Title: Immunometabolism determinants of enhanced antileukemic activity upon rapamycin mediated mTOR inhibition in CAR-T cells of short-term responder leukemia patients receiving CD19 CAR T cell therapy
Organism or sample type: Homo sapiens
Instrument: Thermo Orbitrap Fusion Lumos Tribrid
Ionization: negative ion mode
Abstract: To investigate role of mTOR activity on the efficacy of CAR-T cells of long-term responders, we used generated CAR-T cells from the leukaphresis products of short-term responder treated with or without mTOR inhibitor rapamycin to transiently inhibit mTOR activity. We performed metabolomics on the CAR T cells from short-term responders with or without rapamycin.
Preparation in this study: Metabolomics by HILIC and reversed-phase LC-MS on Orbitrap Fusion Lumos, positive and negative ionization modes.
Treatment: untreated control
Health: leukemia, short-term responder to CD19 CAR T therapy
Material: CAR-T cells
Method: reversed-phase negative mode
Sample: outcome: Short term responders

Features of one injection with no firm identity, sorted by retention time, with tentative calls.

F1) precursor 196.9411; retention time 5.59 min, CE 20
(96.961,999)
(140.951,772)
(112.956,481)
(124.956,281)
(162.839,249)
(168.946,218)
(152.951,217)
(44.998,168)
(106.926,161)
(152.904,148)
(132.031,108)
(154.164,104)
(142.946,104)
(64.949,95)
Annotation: Likely inorganic or metal-containing ion. (p = 0.80)

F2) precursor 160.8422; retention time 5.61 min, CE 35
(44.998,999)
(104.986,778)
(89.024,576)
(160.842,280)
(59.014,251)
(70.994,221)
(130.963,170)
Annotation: Not annotated.

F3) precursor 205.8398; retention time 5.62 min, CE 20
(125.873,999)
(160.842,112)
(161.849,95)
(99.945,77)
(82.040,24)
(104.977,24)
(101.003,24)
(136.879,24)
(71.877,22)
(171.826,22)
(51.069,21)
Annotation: Likely inorganic or metal-containing ion. (p = 0.80)
